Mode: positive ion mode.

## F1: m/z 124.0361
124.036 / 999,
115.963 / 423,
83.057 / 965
Best ion formula, uncertain: C4H7NNaO2+. This scan alone may not settle the call. RT 479 s.

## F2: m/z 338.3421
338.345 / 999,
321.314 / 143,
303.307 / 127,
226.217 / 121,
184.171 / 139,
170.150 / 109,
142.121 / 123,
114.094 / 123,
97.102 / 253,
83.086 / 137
Neutral losses: NH3 to 321.314. Fragments with one fitting formula: 97.102 C7H13+, 83.086 C6H11+. RT 469 s.

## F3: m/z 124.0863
124.086 / 999 (precursor),
83.060 / 30 (C4H7N2+ (loss of C2H3N)),
80.011 / 13
Composition C6H10N3+; not identified further. This scan alone may not settle the call. (p = 0.97). RT 535 s.

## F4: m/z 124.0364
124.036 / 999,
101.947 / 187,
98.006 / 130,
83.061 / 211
Best ion formula, uncertain: C4H7NNaO2+. This scan alone may not settle the call. RT 482 s.

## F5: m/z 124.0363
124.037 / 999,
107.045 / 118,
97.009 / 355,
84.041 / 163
Best ion formula, uncertain: C4H7NNaO2+. This scan alone may not settle the call. RT 486 s.

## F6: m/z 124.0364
124.036 / 999 (precursor),
116.972 / 155,
80.047 / 233 (C3H7NNa+ (loss of CO2))
Best ion formula, uncertain: C4H7NNaO2+. This scan alone may not settle the call. (p = 0.70). RT 472 s.

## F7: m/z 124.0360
124.037 / 999 (precursor),
107.060 / 102,
107.010 / 122 (C4H4NaO2+ (loss of NH3))
Best ion formula, uncertain: C4H7NNaO2+. This scan alone may not settle the call. (p = 0.72). RT 478 s.

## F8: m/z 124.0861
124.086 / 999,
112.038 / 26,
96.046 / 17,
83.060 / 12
Composition C6H10N3+; not identified further. This scan alone may not settle the call. RT 551 s.

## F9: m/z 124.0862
124.086 / 999 (precursor),
84.057 / 25,
83.060 / 128 (C4H7N2+ (loss of C2H3N)),
80.047 / 16
Best ion formula, uncertain: C6H10N3+. This scan alone may not settle the call. (p = 0.80). RT 519 s.

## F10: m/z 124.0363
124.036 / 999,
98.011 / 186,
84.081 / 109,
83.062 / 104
Best ion formula, uncertain: C4H7NNaO2+. This scan alone may not settle the call. RT 478 s.

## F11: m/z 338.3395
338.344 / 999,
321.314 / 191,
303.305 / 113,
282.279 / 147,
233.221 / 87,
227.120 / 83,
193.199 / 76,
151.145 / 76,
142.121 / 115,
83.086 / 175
Composition C22H44NO+; not identified further. This scan alone may not settle the call. RT 471 s.

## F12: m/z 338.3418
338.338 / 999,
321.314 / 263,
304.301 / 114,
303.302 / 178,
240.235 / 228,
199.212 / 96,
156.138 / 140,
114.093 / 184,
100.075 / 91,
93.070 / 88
Neutral losses: NH3 to 321.314. Fragments with one fitting formula: 93.070 C7H9+. RT 469 s.

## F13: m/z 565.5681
565.568 / 892 (precursor),
328.339 / 114,
327.338 / 619 (C20H43N2O+),
311.313 / 257,
310.310 / 999 (C20H40NO+),
309.327 / 322 (C20H41N2+),
299.306 / 659 (C18H39N2O+),
283.283 / 181,
282.279 / 963 (C18H36NO+),
281.295 / 339 (C18H37N2+)
Likely N-[2-(hexadecanoylamino)ethyl]octadecanamide, CCCCCCCCCCCCCCCCCC(=O)NCCNC(=O)CCCCCCCCCCCCCCC or a close isomer (C36H72N2O2, [M+H]+). Likely class: Fatty Acyls. (p = 0.73). RT 574 s.
Structure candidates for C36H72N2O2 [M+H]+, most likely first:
N-[2-(hexadecanoylamino)ethyl]octadecanamide, CCCCCCCCCCCCCCCCCC(=O)NCCNC(=O)CCCCCCCCCCCCCCC (73%)
none of these (27%)

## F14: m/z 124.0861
124.087 / 999 (precursor),
109.002 / 15,
107.060 / 23 (C6H7N2+ (loss of NH3)),
84.057 / 20,
83.060 / 67 (C4H7N2+ (loss of C2H3N))
Composition C6H10N3+; not identified further. This scan alone may not settle the call. (p = 0.96). RT 508 s.

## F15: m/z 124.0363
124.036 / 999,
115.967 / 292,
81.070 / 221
Best ion formula, uncertain: C4H7NNaO2+. This scan alone may not settle the call. RT 485 s.

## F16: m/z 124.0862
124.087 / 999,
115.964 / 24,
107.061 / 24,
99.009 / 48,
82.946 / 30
Composition C6H10N3+; not identified further. This scan alone may not settle the call. RT 504 s.

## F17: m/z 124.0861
124.086 / 999 (precursor),
84.046 / 29,
83.061 / 125 (C4H7N2+ (loss of C2H3N))
Composition C6H10N3+; not identified further. This scan alone may not settle the call. (p = 0.91). RT 499 s.

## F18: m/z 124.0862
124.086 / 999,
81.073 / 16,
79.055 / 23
Composition C6H10N3+; not identified further. This scan alone may not settle the call. RT 545 s.

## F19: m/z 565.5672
565.568 / 999 (precursor),
328.339 / 88,
327.337 / 444 (C20H43N2O+),
311.314 / 184,
310.311 / 875 (C20H40NO+),
309.326 / 272 (C20H41N2+),
299.305 / 552 (C18H39N2O+),
283.284 / 107,
282.279 / 722 (C18H36NO+),
281.294 / 357 (C18H37N2+)
Likely N-[2-(hexadecanoylamino)ethyl]octadecanamide, CCCCCCCCCCCCCCCCCC(=O)NCCNC(=O)CCCCCCCCCCCCCCC or a close isomer (C36H72N2O2, [M+H]+). Likely class: Fatty Acyls. (p = 0.73). RT 573 s.
Structure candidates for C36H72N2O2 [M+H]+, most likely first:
N-[2-(hexadecanoylamino)ethyl]octadecanamide, CCCCCCCCCCCCCCCCCC(=O)NCCNC(=O)CCCCCCCCCCCCCCC (73%)
none of these (27%)

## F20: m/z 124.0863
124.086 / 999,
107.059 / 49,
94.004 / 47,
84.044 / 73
Composition C6H10N3+; not identified further. This scan alone may not settle the call. RT 572 s.

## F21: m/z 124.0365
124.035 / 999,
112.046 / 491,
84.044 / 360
Best ion formula, uncertain: C4H7NNaO2+. This scan alone may not settle the call. RT 477 s.

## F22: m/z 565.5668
565.567 / 999 (precursor),
328.340 / 104,
327.338 / 437 (C20H43N2O+),
311.309 / 114,
310.311 / 723 (C20H40NO+),
309.328 / 248 (C20H41N2+),
299.307 / 399 (C18H39N2O+),
283.281 / 146,
282.278 / 600 (C18H36NO+),
281.295 / 149 (C18H37N2+)
Likely N-[2-(hexadecanoylamino)ethyl]octadecanamide, CCCCCCCCCCCCCCCCCC(=O)NCCNC(=O)CCCCCCCCCCCCCCC or a close isomer (C36H72N2O2, [M+H]+). (p = 0.72). RT 572 s.
Structure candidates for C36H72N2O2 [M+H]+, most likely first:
N-[2-(hexadecanoylamino)ethyl]octadecanamide, CCCCCCCCCCCCCCCCCC(=O)NCCNC(=O)CCCCCCCCCCCCCCC (72%)
none of these (28%)

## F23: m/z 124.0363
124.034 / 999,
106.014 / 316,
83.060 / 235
Best ion formula, uncertain: C4H7NNaO2+. This scan alone may not settle the call. RT 466 s.

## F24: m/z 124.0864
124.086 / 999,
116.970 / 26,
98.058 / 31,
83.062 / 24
Best ion formula, uncertain: C6H10N3+. RT 501 s.

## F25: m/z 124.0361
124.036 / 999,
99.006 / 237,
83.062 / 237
Best ion formula, uncertain: C4H7NNaO2+. This scan alone may not settle the call. RT 480 s.

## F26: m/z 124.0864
124.086 / 999 (precursor),
107.060 / 72 (C6H7N2+ (loss of NH3)),
84.043 / 34
C6H10N3+; most likely C6H9N3 as [M+H]+. No structure assigned. Likely class: Diazines. This scan alone may not settle the call. (p = 0.91). RT 540 s.
Structure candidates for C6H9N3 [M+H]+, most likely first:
2-amino-4,6-dimethylpyrimidine, Cc1cc(C)nc(N)n1 (34%)
2,5-dimethylpyrimidin-4-amine, Cc1ncc(C)c(N)n1 (16%)
none of these (50%)

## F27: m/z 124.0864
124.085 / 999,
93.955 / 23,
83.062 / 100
Composition C6H10N3+; not identified further. This scan alone may not settle the call. RT 496 s.

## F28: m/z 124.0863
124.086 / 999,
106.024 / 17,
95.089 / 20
Composition C6H10N3+; not identified further. This scan alone may not settle the call. RT 550 s.

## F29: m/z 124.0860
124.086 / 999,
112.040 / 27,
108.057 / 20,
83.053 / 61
Composition C6H10N3+; not identified further. This scan alone may not settle the call. RT 568 s.

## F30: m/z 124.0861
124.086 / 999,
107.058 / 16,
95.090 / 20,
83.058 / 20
Composition C6H10N3+; not identified further. This scan alone may not settle the call. RT 523 s.
